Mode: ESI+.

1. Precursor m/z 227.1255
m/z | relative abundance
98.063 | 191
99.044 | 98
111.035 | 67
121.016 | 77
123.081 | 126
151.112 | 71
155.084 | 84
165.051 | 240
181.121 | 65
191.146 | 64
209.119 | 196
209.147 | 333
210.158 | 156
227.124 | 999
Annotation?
Precursor loses CH2O2 to 181.121. tR 167 s.

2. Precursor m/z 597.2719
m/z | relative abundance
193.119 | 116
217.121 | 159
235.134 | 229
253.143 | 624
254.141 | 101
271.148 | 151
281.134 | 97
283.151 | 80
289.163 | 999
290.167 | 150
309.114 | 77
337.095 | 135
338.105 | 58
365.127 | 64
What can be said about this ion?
C26H45O15+; most likely C26H44O15 as [M+H]+. No structure assigned. tR 168 s.
Peaks:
217.121 C14H17O2+
235.134 C14H19O3+
253.143 C14H21O4+
271.148 C21H19+
281.134 C22H17+
289.163 C14H25O6+
309.114 C19H17O4+
337.095 C9H21O13+
365.127 C11H25O13+

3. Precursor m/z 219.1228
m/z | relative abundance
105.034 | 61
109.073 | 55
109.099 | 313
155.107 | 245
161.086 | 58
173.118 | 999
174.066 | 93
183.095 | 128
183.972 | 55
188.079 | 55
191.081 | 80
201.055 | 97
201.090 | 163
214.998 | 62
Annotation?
Tentative composition C10H19O5+. tR 170 s.
Peaks:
105.034 C7H5O+
155.107 C9H15O2+ (CH2O2 + H2O lost)
173.118 C9H17O3+ (CH2O2 lost)

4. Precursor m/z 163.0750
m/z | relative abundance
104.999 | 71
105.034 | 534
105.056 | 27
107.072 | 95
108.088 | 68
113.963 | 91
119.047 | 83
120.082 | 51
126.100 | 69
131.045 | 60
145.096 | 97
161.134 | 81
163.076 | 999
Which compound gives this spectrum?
The ion is C10H11O2+. A better scan would help confirm this. tR 162 s.

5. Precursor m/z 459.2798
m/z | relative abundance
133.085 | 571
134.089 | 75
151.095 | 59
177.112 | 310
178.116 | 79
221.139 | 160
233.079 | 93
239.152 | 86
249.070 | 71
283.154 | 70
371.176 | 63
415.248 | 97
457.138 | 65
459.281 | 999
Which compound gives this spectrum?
Likely decaethylene glycol, OCCOCCOCCOCCOCCOCCOCCOCCOCCOCCO (C20H42O11, [M+H]+). Class: Organooxygen compounds. tR 160 s.
Peaks:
133.085 C6H13O3+
151.095 C6H15O4+
177.112 C8H17O4+
221.139 C10H21O5+
233.079 C13H13O4+
459.281 precursor
Possible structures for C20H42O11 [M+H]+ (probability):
83% decaethylene glycol, OCCOCCOCCOCCOCCOCCOCCOCCOCCOCCO
3% CCOC(O)COCCOCCOCCOCCOCCOCCOCCOCCO
14% not listed

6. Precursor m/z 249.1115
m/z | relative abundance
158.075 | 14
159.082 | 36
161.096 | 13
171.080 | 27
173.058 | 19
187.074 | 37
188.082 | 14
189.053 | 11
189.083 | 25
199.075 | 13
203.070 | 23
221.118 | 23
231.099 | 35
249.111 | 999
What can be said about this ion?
Tentative composition C14H17O4+. tR 170 s.

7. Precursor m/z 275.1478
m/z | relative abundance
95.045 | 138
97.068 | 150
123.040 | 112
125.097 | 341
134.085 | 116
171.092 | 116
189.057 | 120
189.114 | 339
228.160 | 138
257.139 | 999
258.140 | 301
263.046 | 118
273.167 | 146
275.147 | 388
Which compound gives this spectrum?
Tentative composition C13H23O6+. This spectrum alone may not be enough to confirm it. tR 169 s.

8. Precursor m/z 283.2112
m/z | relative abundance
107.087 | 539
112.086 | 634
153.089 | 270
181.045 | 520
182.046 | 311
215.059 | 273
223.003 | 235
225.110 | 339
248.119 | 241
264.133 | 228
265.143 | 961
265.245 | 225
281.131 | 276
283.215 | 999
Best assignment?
Small ions: 107.087 C8H11+. tR 172 s.

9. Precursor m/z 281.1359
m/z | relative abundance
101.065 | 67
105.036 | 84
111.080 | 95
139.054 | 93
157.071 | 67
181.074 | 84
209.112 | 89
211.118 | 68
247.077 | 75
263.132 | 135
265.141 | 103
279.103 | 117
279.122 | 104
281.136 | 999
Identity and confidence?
Not annotated. tR 167 s.

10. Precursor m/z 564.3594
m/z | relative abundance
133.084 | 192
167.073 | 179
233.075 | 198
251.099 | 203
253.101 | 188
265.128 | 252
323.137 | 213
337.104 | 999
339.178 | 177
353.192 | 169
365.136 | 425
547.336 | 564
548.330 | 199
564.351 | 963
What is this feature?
Precursor loses NH3 to 547.336. Ranked ion formulas (unconfirmed): C30H50N3O7+, score 0.14; C28H51N3NaO7+, score 0.09. tR 172 s.

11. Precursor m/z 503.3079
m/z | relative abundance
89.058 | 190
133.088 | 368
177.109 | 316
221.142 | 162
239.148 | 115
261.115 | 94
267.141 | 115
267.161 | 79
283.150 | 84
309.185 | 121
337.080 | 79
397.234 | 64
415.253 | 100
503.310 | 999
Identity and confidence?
Tentative composition C22H47O12+. tR 166 s.

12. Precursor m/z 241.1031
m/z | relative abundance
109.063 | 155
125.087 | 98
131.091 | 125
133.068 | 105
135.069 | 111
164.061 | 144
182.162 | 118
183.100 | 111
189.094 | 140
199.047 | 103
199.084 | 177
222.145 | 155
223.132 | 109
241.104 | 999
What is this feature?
Precursor loses C5H8O4 to 109.063. tR 172 s.

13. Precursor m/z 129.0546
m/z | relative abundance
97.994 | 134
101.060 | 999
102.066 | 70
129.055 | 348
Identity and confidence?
C6H9O3+; most likely C6H8O3 as [M+H]+. No structure assigned. tR 165 s.
Peaks:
101.060 C5H9O2+ (CO lost)
129.055 precursor
Possible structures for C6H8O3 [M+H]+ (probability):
15% Furaneol, CC1=C(O)C(=O)C(C)O1
4% 5-hydroxy-3,4-dimethyl-3H-furan-2-one, CC1=C(O)OC(=O)C1C
81% not listed

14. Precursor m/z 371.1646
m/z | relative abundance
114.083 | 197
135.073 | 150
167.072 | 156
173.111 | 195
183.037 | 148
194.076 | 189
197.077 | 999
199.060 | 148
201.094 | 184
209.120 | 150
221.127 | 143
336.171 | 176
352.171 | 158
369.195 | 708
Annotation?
Tentative composition C16H28NaO8+. Another ion of the same compound would help confirm this. Much of the strong signal is not assigned to this ion. tR 159 s.

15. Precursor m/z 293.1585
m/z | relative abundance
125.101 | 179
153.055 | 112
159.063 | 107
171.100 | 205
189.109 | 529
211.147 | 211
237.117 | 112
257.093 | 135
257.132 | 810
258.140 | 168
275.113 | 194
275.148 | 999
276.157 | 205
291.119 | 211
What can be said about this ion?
Precursor loses H2O to 275.148. tR 169 s.

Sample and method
Source: Homo sapiens
Mass spectrometer: maXis
Study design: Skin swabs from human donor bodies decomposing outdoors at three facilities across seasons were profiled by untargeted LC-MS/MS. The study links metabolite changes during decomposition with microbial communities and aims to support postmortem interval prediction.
Sample metadata: method: reverse phase C18, positive ESI, maXis II; treatment: decomposition of donor body outdoors; extract: 80% methanol; material: skin swab; clinical group: deceased
Study: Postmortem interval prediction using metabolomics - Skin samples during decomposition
